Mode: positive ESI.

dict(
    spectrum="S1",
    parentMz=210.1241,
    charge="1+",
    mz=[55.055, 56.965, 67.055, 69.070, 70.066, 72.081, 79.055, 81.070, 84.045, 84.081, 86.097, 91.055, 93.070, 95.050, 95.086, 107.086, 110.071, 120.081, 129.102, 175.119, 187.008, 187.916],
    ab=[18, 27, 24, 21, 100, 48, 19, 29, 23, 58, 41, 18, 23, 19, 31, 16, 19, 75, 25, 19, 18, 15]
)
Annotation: Best ion formula, uncertain: C10H16N3O2+. The call may need more than this one scan. Retention time: 107 s.
Peak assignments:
- 55.055: C4H7+ (C6H9N3O2 lost)
- 67.055: C5H7+ (C5H9N3O2 lost)
- 69.070: C5H9+ (C5H7N3O2 lost)
- 70.066: C4H8N+ (C6H8N2O2 lost)
- 72.081: C4H10N+ (C6H6N2O2 lost)
- 79.055: C6H7+ (C4H9N3O2 lost)
- 81.070: C6H9+ (C4H7N3O2 lost)
- 84.045: C4H6NO+ (C6H10N2O lost)
- 84.081: C5H10N+ (C5H6N2O2 lost)
- 86.097: C5H12N+ (C5H4N2O2 lost)
- 91.055: C7H7+ (C3H9N3O2 lost)
- 93.070: C7H9+ (C3H7N3O2 lost)
- 95.050: C6H7O+ (C4H9N3O lost)
- 95.086: C7H11+ (C3H5N3O2 lost)
- 107.086: C8H11+ (C2H5N3O2 lost)
- 110.071: C5H8N3+ (C5H8O2 lost)
- 120.081: C8H10N+ (C2H6N2O2 lost)
- 129.102: C6H13N2O+ (C4H3NO lost)

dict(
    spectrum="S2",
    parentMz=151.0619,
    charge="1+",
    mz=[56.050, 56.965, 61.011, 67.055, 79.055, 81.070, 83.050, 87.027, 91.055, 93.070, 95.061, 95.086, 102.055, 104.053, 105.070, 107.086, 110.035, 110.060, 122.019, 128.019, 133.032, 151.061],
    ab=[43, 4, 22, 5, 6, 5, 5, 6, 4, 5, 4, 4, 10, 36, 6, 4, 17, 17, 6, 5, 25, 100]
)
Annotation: Ion formula C6H7N4O+; adduct and structure open. Retention time: 107 s.

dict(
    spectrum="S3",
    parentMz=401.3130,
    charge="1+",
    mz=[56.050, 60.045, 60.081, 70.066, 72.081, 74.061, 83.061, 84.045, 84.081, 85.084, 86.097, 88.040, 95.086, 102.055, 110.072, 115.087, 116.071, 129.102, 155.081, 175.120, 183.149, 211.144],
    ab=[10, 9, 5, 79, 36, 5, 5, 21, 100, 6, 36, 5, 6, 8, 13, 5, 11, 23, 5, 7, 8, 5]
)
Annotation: Best ion formula, uncertain: C20H41N4O4+. Retention time: 107 s.
Peak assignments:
- 56.050: C3H6N+
- 60.045: C2H6NO+
- 60.081: C3H10N+
- 70.066: C4H8N+
- 72.081: C4H10N+
- 74.061: C3H8NO+
- 83.061: C4H7N2+
- 84.045: C4H6NO+
- 84.081: C5H10N+
- 86.097: C5H12N+
- 88.040: C3H6NO2+
- 95.086: C7H11+
- 102.055: C4H8NO2+
- 110.072: C5H8N3+
- 115.087: C5H11N2O+
- 116.071: C5H10NO2+
- 129.102: C6H13N2O+
- 155.081: C7H11N2O2+
- 175.120: C6H15N4O2+
- 183.149: C10H19N2O+
- 211.144: C11H19N2O2+ (C9H22N2O2 lost)

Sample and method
Source: Mus musculus
Instrument: Q Exactive Plus
Sample metadata: treatment: carnitine; health: acute Chagas disease (T. cruzi infected); intestine segment position: A; time: 10 days of treatment; material: large intestine tissue
Project: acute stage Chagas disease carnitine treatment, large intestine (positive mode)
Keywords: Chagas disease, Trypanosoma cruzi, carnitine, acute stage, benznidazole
